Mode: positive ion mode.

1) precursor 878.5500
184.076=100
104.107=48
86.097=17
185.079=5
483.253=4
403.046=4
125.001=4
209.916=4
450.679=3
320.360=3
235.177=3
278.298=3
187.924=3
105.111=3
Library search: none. No confident formula. Fragments with one fitting formula: 104.107 C5H14NO+, 86.097 C5H12N+. Eluted at 5.0 min.

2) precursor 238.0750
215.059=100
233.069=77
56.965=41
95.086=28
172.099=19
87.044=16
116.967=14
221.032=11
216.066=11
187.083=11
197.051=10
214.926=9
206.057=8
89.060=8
Reads as metal adduct ion. Eluted at 2.0 min.

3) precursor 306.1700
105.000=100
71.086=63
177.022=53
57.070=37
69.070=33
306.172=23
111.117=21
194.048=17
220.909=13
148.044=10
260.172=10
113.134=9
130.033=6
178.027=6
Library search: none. No confident formula. Fragments with one fitting formula: 111.117 C8H15+, 71.086 C5H11+, 69.070 C5H9+, 57.070 C4H9+. Eluted at 3.6 min.

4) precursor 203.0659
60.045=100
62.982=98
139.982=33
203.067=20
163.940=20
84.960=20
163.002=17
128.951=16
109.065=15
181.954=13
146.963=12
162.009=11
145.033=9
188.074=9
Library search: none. No confident formula. Fragments with one fitting formula: 60.045 C2H6NO+. Eluted at 2.0 min.

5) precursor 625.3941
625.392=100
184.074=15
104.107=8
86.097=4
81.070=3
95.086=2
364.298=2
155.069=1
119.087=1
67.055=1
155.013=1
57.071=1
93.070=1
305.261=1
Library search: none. No confident formula. Fragments with one fitting formula: 104.107 C5H14NO+, 95.086 C7H11+, 93.070 C7H9+, 86.097 C5H12N+, 81.070 C6H9+, 67.055 C5H7+, 57.071 C4H9+. Eluted at 5.2 min.

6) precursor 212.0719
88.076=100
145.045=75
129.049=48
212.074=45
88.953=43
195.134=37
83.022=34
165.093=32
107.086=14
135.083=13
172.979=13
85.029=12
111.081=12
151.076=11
Best ion formula, uncertain: C8H15NNaO2S+. This ion alone may not settle the call. Some main peaks are unassigned, so the spectrum may be mixed. Eluted at 2.7 min.

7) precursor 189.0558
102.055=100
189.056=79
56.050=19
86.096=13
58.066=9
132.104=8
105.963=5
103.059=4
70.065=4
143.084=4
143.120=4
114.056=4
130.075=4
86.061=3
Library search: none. No confident formula. Fragments with one fitting formula: 58.066 C3H8N+, 56.050 C3H6N+. Eluted at 0.5 min.

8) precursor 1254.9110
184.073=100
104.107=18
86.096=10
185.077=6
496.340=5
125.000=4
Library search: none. No confident formula. Fragments with one fitting formula: 104.107 C5H14NO+, 86.096 C5H12N+. Eluted at 5.1 min.

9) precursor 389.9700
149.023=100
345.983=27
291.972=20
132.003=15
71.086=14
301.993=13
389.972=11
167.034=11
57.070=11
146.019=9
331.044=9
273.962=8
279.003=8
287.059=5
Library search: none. No confident formula. Fragments with one fitting formula: 71.086 C5H11+, 57.070 C4H9+. Eluted at 0.4 min.

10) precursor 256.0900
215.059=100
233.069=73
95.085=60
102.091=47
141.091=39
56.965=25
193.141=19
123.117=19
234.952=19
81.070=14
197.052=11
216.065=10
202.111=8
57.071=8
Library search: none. No confident formula. Eluted at 2.0 min.

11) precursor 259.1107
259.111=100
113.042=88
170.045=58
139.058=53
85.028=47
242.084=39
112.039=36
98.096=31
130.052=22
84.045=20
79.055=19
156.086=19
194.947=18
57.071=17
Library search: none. No confident formula. Neutral losses: NH3 to 242.084. Fragments with one fitting formula: 112.039 C5H6NO2+, 98.096 C6H12N+, 85.028 C4H5O2+, 84.045 C4H6NO+, 79.055 C6H7+, 57.071 C4H9+. Eluted at 1.9 min.

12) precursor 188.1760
72.081=100 <C4H10N+>
84.081=97 <C5H10N+>
130.086=91
102.055=71
100.076=49 <C5H10NO+ (loss of C4H12N2)>
144.113=42 <C6H14N3O+ (loss of C3H8)>
188.176=34 <precursor>
60.081=33 <C3H10N+>
171.149=27 <C9H19N2O+ (loss of NH3)>
147.025=16
126.093=16
58.066=15 <C3H8N+>
172.108=13
114.091=13 <C6H12NO+ (loss of C3H10N2)>
[M+H]+ of C9H21N3O; best candidate, uncertain: N1-Acetylspermidine, CC(=O)NCCCNCCCCN. Likely class: Carboximidic acids and derivatives. Eluted at 0.3 min.
Possible structures for C9H21N3O [M+H]+ (probability): 56% N1-Acetylspermidine, CC(=O)NCCCNCCCCN; 3% N8-Acetylspermidine, CC(=O)NCCCCNCCCN; 41% not listed

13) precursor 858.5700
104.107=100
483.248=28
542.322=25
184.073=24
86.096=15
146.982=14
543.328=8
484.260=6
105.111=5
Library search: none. No confident formula. Fragments with one fitting formula: 104.107 C5H14NO+, 86.096 C5H12N+. Eluted at 5.0 min.

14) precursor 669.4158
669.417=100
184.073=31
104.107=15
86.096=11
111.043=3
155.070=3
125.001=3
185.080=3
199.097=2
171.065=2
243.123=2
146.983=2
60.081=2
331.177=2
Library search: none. No confident formula. Fragments with one fitting formula: 104.107 C5H14NO+, 86.096 C5H12N+, 60.081 C3H10N+. Eluted at 5.2 min.

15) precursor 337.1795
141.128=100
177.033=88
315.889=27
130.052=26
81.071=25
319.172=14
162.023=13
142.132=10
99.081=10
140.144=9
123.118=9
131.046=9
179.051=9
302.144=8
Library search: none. No confident formula. Fragments with one fitting formula: 99.081 C6H11O+, 81.071 C6H9+. Eluted at 2.1 min.

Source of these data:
Organism: Homo sapiens
Instrument: Q Exactive
Preparation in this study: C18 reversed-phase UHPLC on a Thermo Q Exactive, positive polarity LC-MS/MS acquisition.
Sample metadata: method: C18 RP-UHPLC, positive mode, Q Exactive; material: blood plasma
Study: ONR HumanStudy
MassIVE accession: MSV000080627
